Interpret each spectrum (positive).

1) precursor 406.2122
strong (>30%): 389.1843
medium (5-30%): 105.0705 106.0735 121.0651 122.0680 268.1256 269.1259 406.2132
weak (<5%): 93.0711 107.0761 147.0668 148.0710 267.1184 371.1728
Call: Tentative composition C22H30NO6+. The selected precursor is its M+2 isotope peak. tR 0.6 min.

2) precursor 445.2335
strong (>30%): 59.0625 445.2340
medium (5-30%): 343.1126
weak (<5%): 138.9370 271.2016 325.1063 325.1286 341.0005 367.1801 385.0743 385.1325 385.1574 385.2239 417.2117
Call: Tentative composition C24H33N2O6+. Another ion of the same compound would help confirm this. tR 0.6 min.

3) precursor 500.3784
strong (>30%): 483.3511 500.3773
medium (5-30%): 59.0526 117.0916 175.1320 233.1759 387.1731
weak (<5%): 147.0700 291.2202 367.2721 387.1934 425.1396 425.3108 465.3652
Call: [M+NH4]+ of C24H50O9; a weak lead is PPG (8), CC(O)COC(C)COC(C)COC(C)COC(C)COC(C)COC(C)COC(C)CO or something close to it. Class: Organooxygen compounds. tR 0.6 min.
Annotated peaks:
- 500.3773: C24H54NO9+ precursor
- 483.3511: C24H51O9+ (loss of NH3)
- 425.3108: C21H45O8+ (loss of C3H9NO)
- 233.1759: C12H25O4+
- 175.1320: C9H19O3+
- 117.0916: C6H13O2+
Chance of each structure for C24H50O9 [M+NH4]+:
- PPG (8), CC(O)COC(C)COC(C)COC(C)COC(C)COC(C)COC(C)COC(C)CO, p=0.19
- CC(O)COC(C)COC(C)COC(C)COCC(C)OCC(C)OCC(C)OCC(C)O, p=0.07
- OCCCOCCCOCCCOCCCOCCCOCCCOCCCOCCCO, p=0.06
- something else, p=0.68

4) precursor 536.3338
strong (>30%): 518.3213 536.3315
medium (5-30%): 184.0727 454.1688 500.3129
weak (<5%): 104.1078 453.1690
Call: A weak lead: LPC 18:2;O, C26H50NO8P, [M+H]+. tR 0.6 min.
Annotated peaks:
- 536.3315: C26H51NO8P+ precursor
- 518.3213: C26H49NO7P+ (loss of H2O)
- 500.3129: C26H47NO6P+ (loss of 2 H2O)
- 184.0727: C5H15NO4P+

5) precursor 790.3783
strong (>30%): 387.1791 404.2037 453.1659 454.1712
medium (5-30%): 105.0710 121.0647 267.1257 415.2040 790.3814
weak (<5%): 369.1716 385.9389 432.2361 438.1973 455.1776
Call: Tentative composition C44H56NO12+. Another ion of the same compound would help confirm this. tR 0.6 min.
Annotated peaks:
- 790.3814: C44H56NO12+ precursor
- 454.1712: C21H28NO10+
- 453.1659: C21H27NO10+•
- 415.2040: C31H27O+
- 387.1791: C22H27O6+
- 121.0647: C8H9O+
- 105.0710: C8H9+

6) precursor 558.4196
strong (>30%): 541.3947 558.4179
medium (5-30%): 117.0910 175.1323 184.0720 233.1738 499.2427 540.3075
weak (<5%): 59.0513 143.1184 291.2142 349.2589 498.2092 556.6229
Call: [M+NH4]+ of C27H56O10; best candidate, uncertain: PPG (9), CC(O)COC(C)COC(C)COC(C)COC(C)COC(C)COC(C)COC(C)COC(C)CO. tR 0.6 min.
Annotated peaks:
- 558.4179: C27H60NO10+ precursor
- 541.3947: C27H57O10+ (loss of NH3)
- 233.1738: C12H25O4+
- 184.0720: C9H12O4+•
- 175.1323: C9H19O3+
- 117.0910: C6H13O2+
Chance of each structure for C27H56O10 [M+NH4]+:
- PPG (9), CC(O)COC(C)COC(C)COC(C)COC(C)COC(C)COC(C)COC(C)COC(C)CO, p=0.68
- something else, p=0.32

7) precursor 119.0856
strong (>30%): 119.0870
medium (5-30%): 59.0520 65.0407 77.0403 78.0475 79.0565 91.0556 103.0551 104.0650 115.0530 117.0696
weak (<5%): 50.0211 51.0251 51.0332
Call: Tentative composition C9H11+. Possibly formed in the source. tR 0.6 min.

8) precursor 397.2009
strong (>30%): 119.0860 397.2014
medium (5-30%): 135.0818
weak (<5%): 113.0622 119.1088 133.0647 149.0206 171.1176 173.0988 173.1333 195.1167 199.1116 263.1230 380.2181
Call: Tentative composition C24H29O5+. tR 0.6 min.
Annotated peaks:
- 397.2014: C24H29O5+ precursor
- 133.0647: C9H9O+
- 119.0860: C9H11+
Chance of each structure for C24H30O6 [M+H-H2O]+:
- Dimethyldibenzylidene sorbitol, Cc1ccc(C2OC3COC(c4ccc(C)c(C)c4)OC3C(C(O)CO)O2)cc1C, p=0.18
- Cc1cc(C)cc(C2OC3COC(c4cc(C)cc(C)c4)OC3C(C(O)CO)O2)c1, p=0.03
- something else, p=0.79

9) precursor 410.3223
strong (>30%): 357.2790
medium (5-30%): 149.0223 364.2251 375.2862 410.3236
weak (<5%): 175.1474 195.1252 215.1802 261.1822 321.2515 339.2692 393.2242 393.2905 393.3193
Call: [M+NH4]+ of C24H40O4; a weak lead is Deoxycholic acid, CC(CCC(=O)O)C1CCC2C3CCC4CC(O)CCC4(C)C3CC(O)C12C or something close to it. A better scan would help confirm this. tR 0.6 min.
Annotated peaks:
- 410.3236: C24H44NO4+ precursor
- 357.2790: C24H37O2+ (loss of 2 H2O + NH3)
- 339.2692: C24H35O+ (loss of H9NO3)
- 149.0223: C8H5O3+
Chance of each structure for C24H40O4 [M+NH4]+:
- Deoxycholic acid, CC(CCC(=O)O)C1CCC2C3CCC4CC(O)CCC4(C)C3CC(O)C12C, p=0.30
- ChenoDeoxyCholic acid, CC(CCC(=O)O)C1CCC2C3C(O)CC4CC(O)CCC4(C)C3CCC12C, p=0.06
- Hyodeoxycholic acid, CC(CCC(=O)O)C1CCC2C3CC(O)C4CC(O)CCC4(C)C3CCC12C, p=0.06
- CC(CCC(=O)O)C1CCC2C3CCC4CC(O)CCC4(C)C3C(O)CC12C, p=0.04
- 1beta,3alpha-Dihydroxy-5beta-cholan-24-oic Acid, CC(CCC(=O)O)C1CCC2C3CCC4CC(O)CC(O)C4(C)C3CCC12C, p=0.03
- something else, p=0.51

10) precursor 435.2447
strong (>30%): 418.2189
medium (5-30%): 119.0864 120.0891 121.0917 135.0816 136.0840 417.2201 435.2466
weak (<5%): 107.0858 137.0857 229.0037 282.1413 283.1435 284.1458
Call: Precursor loses NH3 to 418.2189. Low-mass fragments fit 135.0816 C9H11O+, 119.0864 C9H11+. Ranked ion formulas (unconfirmed): C18H35N4O8+ (score 0.38, explains 80%). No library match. tR 0.6 min.

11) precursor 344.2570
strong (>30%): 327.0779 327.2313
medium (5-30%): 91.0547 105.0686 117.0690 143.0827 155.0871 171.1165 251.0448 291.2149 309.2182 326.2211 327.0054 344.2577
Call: Tentative composition C22H34NO2+. tR 0.7 min.

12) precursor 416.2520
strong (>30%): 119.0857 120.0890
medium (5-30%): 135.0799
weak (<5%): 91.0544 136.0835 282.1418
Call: Tentative composition C23H34N3O4+. The call may need more than this one scan. tR 0.7 min.
Annotated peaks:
- 135.0799: C9H11O+
- 119.0857: C9H11+

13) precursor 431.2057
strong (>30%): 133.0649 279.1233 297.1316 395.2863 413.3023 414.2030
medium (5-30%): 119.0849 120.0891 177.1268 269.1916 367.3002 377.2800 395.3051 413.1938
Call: C24H31O7+; most likely C24H30O7 as [M+H]+. No structure assigned. A better scan would help confirm this. tR 0.7 min.
Annotated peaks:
- 414.2030: C24H30O6+•
- 413.1938: C24H29O6+ (loss of H2O)
- 297.1316: C15H21O6+
- 279.1233: C15H19O5+
- 269.1916: C19H25O+
- 177.1268: C12H17O+
- 133.0649: C9H9O+
- 119.0849: C9H11+

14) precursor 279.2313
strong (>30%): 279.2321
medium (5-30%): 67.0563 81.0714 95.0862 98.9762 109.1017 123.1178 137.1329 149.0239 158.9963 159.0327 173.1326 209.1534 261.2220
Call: Composition C18H31O2+; not identified further. tR 0.7 min.

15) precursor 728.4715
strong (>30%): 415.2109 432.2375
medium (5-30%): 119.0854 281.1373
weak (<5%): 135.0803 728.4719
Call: Low-mass fragments fit 119.0854 C9H11+. Ranked ion formulas (unconfirmed): C42H66NO9+ (score 0.13, explains 100%). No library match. tR 0.7 min.

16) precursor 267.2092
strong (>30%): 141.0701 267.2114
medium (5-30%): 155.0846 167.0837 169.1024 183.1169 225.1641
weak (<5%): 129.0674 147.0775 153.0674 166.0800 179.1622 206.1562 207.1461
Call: Tentative composition C20H27+. A better scan would help confirm this. tR 0.8 min.
Annotated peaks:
- 267.2114: C20H27+ precursor
- 225.1641: C17H21+ (loss of C3H6)
- 183.1169: C14H15+ (loss of C6H12)
- 169.1024: C13H13+ (loss of C7H14)
- 155.0846: C12H11+
- 141.0701: C11H9+

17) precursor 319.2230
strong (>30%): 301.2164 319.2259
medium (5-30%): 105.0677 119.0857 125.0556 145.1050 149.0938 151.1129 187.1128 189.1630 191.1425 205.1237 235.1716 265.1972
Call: Tentative composition C18H32NaO3+. Another ion of the same compound would help confirm this. tR 0.8 min.

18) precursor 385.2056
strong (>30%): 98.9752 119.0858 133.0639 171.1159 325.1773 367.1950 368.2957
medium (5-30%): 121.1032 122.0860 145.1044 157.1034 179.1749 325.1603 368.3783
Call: Precursor loses H2O to 367.1950. Low-mass fragments fit 119.0858 C9H11+. No confident formula. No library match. tR 0.8 min.

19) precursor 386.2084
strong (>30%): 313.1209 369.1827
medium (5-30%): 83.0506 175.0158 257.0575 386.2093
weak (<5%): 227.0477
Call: Tentative composition C19H33NO5P+. tR 0.8 min.
Annotated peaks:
- 386.2093: C19H33NO5P+ precursor
- 369.1827: C19H30O5P+ (loss of NH3)
- 313.1209: C15H22O5P+ (loss of C4H11N)
- 257.0575: C11H14O5P+
- 175.0158: C6H8O4P+

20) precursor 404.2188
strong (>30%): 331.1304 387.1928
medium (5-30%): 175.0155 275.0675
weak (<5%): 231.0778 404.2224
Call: Reads as metal adduct ion. tR 0.8 min.

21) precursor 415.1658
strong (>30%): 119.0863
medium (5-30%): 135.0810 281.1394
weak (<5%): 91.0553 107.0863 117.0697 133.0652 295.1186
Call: Low-mass fragments fit 135.0810 C9H11O+, 119.0863 C9H11+. Ranked ion formulas (unconfirmed): C25H23N2O4+ (score 0.10, explains 96%). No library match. tR 0.8 min.

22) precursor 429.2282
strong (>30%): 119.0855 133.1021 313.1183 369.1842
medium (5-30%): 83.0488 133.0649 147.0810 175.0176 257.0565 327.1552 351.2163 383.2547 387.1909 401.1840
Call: Low-mass fragments fit 133.1021 C10H13+, 119.0855 C9H11+. No confident formula. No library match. tR 0.8 min.

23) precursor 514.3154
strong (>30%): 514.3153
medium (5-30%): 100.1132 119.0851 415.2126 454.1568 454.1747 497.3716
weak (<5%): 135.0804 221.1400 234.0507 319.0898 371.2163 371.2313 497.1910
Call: Low-mass fragments fit 119.0851 C9H11+, 100.1132 C6H14N+. No confident formula. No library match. tR 0.8 min.

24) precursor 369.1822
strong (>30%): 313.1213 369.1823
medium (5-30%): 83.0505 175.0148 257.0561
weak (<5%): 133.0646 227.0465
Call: Precursor loses C4H8 to 313.1213. Ranked ion formulas (unconfirmed): C24H26NaO2+ (score 0.08, explains 75%). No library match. tR 0.8 min.

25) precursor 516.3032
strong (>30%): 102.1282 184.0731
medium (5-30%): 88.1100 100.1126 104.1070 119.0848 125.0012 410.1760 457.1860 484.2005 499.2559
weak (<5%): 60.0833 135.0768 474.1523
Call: Low-mass fragments fit 104.1070 C5H14NO+, 102.1282 C6H16N+, 100.1126 C6H14N+. No confident formula. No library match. tR 0.9 min.

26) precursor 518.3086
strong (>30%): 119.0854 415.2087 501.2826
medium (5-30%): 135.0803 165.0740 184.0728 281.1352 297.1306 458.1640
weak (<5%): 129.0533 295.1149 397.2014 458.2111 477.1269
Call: Precursor loses NH3 to 501.2826. Low-mass fragments fit 119.0854 C9H11+. Ranked ion formulas (unconfirmed): C27H45NNaO7+ (score 0.26, explains 75%); C24H44N3O9+ (score 0.11, explains 76%). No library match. tR 0.9 min.

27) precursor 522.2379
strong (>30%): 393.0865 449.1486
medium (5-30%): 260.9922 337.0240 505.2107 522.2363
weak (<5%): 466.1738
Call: Ranked ion formulas (unconfirmed): C23H40NO10S+ (score 0.08, explains 100%). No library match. tR 0.9 min.

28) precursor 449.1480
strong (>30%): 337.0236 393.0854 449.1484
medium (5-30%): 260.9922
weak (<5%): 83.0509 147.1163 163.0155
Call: Tentative composition C19H31O8P2+. A better scan would help confirm this. tR 0.9 min.
Annotated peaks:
- 449.1484: C19H31O8P2+ precursor
- 393.0854: C15H23O8P2+ (loss of C4H8)
- 337.0236: C11H15O8P2+
- 260.9922: C5H11O8P2+
Chance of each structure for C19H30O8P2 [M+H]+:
- CC(C)(C)c1ccc(OP2(=O)OCC3(COP(=O)(O)OC3)CO2)c(C(C)(C)C)c1, p=0.32
- something else, p=0.68

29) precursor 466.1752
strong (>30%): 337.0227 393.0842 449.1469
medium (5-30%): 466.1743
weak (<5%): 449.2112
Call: Tentative composition C19H34NO8P2+. Another ion of the same compound would help confirm this. tR 0.9 min.
Annotated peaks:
- 466.1743: C19H34NO8P2+ precursor
- 449.1469: C19H31O8P2+ (loss of NH3)
- 393.0842: C15H23O8P2+ (loss of C4H11N)
- 337.0227: C11H15O8P2+

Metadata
Species: Rattus norvegicus
Study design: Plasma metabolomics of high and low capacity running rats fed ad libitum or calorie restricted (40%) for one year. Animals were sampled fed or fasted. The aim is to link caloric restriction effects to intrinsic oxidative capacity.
Method: reversed phase LC-QTOF
Treatment: caloric restriction 40%
Time: 52 weeks of diet
Genotype: low capacity runner
Material: plasma
Feeding state: Fed
Title: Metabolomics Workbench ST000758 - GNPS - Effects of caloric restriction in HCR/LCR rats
